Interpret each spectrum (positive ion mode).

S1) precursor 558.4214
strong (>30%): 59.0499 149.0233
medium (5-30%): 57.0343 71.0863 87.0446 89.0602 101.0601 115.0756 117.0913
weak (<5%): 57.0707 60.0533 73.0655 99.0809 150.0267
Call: By mass alone: 117.0913 C6H13O2+, 115.0756 C6H11O2+, 101.0601 C5H9O2+, 89.0602 C4H9O2+, 87.0446 C4H7O2+, 71.0863 C5H11+, 59.0499 C3H7O+, 57.0343 C3H5O+. Eluted at 4199 s.

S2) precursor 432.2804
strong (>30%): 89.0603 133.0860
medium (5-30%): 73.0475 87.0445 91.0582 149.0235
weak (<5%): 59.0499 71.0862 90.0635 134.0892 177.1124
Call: By mass alone: 89.0603 C4H9O2+, 87.0445 C4H7O2+. Commonly read as 89.0603 (polyethylene glycol unit), though other structures fit. Eluted at 4200 s.

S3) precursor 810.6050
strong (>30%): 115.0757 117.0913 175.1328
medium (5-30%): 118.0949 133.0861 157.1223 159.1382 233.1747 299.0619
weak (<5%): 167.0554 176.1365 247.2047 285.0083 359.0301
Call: By mass alone: 133.0861 C6H13O3+, 117.0913 C6H13O2+, 115.0757 C6H11O2+. Eluted at 4200 s.

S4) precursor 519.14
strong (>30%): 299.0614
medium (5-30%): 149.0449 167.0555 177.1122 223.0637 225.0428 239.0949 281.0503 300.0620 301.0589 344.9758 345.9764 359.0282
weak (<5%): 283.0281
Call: Reads as siloxane background ion. Eluted at 4200 s.

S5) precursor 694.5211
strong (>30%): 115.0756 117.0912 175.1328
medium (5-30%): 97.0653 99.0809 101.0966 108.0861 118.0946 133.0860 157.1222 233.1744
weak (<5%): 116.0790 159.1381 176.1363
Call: By mass alone: 117.0912 C6H13O2+, 115.0756 C6H11O2+, 101.0966 C6H13O+, 99.0809 C6H11O+, 97.0653 C6H9O+. Eluted at 4201 s.

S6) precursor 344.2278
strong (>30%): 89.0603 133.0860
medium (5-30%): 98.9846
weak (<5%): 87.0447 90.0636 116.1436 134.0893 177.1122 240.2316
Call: By mass alone: 89.0603 C4H9O2+. Commonly read as 89.0603 (polyethylene glycol unit), though other structures fit. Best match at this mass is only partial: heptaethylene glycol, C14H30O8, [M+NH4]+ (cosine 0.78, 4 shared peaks). Eluted at 4201 s.

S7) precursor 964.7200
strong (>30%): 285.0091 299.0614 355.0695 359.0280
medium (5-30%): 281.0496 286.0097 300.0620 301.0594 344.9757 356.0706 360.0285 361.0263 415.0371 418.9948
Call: Reads as siloxane background ion. Eluted at 4201 s.

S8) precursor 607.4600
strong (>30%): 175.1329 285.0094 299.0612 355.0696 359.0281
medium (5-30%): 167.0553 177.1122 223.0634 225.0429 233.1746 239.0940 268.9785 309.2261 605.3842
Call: Reads as siloxane background ion. Eluted at 4203 s.

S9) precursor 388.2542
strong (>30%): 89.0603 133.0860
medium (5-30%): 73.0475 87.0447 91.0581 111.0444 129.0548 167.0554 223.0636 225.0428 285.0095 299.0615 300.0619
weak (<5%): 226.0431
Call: By mass alone: 129.0548 C6H9O3+, 111.0444 C6H7O2+, 89.0603 C4H9O2+, 87.0447 C4H7O2+. Commonly read as 89.0603 (polyethylene glycol unit), though other structures fit. Eluted at 4205 s.

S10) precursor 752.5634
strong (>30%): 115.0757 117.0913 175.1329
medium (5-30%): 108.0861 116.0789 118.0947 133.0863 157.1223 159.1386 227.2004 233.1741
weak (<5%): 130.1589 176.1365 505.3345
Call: By mass alone: 159.1386 C9H19O2+, 133.0863 C6H13O3+, 117.0913 C6H13O2+, 115.0757 C6H11O2+. Eluted at 4206 s.

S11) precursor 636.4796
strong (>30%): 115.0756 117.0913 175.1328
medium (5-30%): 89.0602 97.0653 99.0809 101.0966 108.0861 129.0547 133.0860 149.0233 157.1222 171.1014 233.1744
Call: By mass alone: 117.0913 C6H13O2+, 115.0756 C6H11O2+, 101.0966 C6H13O+, 99.0809 C6H11O+, 97.0653 C6H9O+, 89.0602 C4H9O2+. Commonly read as 89.0602 (polyethylene glycol unit), though other structures fit. Eluted at 4206 s.

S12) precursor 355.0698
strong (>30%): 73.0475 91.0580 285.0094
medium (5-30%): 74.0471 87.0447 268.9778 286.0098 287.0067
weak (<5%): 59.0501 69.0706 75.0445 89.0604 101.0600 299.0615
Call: Reads as siloxane background ion. Eluted at 4206 s.

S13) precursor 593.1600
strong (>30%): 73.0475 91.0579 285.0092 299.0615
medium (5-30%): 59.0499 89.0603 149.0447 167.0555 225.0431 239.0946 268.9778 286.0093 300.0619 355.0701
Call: Reads as siloxane background ion. Eluted at 4206 s.

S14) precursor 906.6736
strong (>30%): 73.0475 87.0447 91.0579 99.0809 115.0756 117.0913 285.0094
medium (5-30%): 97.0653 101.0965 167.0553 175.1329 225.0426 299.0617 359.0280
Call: By mass alone: 117.0913 C6H13O2+, 115.0756 C6H11O2+, 101.0965 C6H13O+, 99.0809 C6H11O+, 97.0653 C6H9O+, 87.0447 C4H7O2+. Eluted at 4209 s.

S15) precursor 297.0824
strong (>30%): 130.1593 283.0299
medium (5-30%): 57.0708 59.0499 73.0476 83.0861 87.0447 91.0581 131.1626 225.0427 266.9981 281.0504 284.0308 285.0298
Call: By mass alone: 87.0447 C4H7O2+, 83.0861 C6H11+, 59.0499 C3H7O+. Eluted at 4209 s.

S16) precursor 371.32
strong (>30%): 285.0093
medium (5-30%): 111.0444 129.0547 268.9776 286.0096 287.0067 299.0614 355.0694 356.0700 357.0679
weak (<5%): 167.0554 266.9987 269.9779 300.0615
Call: Reads as siloxane background ion. A better scan would help confirm this. Eluted at 4210 s.

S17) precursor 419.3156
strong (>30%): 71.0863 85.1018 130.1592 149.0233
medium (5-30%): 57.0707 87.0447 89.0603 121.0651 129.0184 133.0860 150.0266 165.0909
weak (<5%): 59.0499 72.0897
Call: By mass alone: 130.1592 C8H20N+, 121.0651 C8H9O+, 89.0603 C4H9O2+, 87.0447 C4H7O2+, 85.1018 C6H13+, 71.0863 C5H11+, 57.0707 C4H9+. Commonly read as 89.0603 (polyethylene glycol unit), though other structures fit. Eluted at 4210 s.

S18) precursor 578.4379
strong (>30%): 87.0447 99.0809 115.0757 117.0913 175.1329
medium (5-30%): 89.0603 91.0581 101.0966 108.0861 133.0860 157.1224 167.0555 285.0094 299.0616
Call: By mass alone: 117.0913 C6H13O2+, 115.0757 C6H11O2+, 101.0966 C6H13O+, 99.0809 C6H11O+, 89.0603 C4H9O2+, 87.0447 C4H7O2+. Commonly read as 89.0603 (polyethylene glycol unit), though other structures fit. Eluted at 4211 s.

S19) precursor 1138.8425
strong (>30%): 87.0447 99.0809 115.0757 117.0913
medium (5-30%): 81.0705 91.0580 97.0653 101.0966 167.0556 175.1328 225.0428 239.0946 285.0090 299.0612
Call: By mass alone: 117.0913 C6H13O2+, 115.0757 C6H11O2+, 101.0966 C6H13O+, 99.0809 C6H11O+, 97.0653 C6H9O+, 87.0447 C4H7O2+, 81.0705 C6H9+. Eluted at 4211 s.

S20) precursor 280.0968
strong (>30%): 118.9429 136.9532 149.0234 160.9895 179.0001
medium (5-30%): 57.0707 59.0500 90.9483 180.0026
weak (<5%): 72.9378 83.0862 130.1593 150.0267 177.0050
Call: By mass alone: 59.0500 C3H7O+, 57.0707 C4H9+. Eluted at 4211 s.

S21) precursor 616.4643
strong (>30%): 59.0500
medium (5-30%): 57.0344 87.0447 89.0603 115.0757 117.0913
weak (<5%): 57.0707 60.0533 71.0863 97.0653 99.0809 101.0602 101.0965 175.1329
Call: By mass alone: 117.0913 C6H13O2+, 115.0757 C6H11O2+, 89.0603 C4H9O2+, 87.0447 C4H7O2+, 59.0500 C3H7O+. Eluted at 4211 s.

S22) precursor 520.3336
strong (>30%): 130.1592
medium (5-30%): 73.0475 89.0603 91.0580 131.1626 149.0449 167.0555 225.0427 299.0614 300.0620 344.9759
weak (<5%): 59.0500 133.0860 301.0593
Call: By mass alone: 130.1592 C8H20N+, 89.0603 C4H9O2+. Eluted at 4212 s.

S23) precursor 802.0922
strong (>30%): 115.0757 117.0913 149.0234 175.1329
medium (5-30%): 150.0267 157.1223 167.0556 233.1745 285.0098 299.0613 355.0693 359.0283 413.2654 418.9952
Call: By mass alone: 117.0913 C6H13O2+, 115.0757 C6H11O2+. Eluted at 4212 s.

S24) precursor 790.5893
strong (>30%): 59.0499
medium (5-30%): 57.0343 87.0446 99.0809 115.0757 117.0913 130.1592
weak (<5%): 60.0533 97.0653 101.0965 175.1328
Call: By mass alone: 130.1592 C8H20N+, 117.0913 C6H13O2+, 115.0757 C6H11O2+, 99.0809 C6H11O+, 87.0446 C4H7O2+, 59.0499 C3H7O+, 57.0343 C3H5O+. Eluted at 4213 s.

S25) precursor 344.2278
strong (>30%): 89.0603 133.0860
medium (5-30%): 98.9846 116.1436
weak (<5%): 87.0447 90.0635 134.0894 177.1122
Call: By mass alone: 116.1436 C7H18N+, 89.0603 C4H9O2+. Commonly read as 89.0603 (polyethylene glycol unit), though other structures fit. Eluted at 4213 s.

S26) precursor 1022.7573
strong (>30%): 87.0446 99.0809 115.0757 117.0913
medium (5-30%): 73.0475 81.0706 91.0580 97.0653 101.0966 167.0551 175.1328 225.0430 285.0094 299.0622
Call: By mass alone: 117.0913 C6H13O2+, 115.0757 C6H11O2+, 101.0966 C6H13O+, 99.0809 C6H11O+, 97.0653 C6H9O+, 87.0446 C4H7O2+, 81.0706 C6H9+. Eluted at 4213 s.

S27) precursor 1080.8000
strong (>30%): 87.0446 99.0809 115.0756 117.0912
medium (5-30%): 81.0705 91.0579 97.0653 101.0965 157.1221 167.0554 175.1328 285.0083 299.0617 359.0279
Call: By mass alone: 117.0912 C6H13O2+, 115.0756 C6H11O2+, 101.0965 C6H13O+, 99.0809 C6H11O+, 97.0653 C6H9O+, 87.0446 C4H7O2+, 81.0705 C6H9+. Eluted at 4214 s.

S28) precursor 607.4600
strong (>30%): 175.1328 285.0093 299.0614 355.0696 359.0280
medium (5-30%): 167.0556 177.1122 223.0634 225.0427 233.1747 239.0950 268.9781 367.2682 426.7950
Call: Reads as siloxane background ion. Eluted at 4214 s.

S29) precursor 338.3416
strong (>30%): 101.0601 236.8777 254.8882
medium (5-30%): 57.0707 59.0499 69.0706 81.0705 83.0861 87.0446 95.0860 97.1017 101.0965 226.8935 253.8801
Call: By mass alone: 101.0965 C6H13O+, 101.0601 C5H9O2+, 97.1017 C7H13+, 95.0860 C7H11+, 87.0446 C4H7O2+, 83.0861 C6H11+, 81.0705 C6H9+, 69.0706 C5H9+, 59.0499 C3H7O+, 57.0707 C4H9+. Eluted at 4216 s.

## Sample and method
Source: Theonella swinhoei
MS platform: Q Exactive
Preparation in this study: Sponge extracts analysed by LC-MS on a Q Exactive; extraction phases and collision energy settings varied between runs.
Project: Theonella swinhoei (white chemotype)
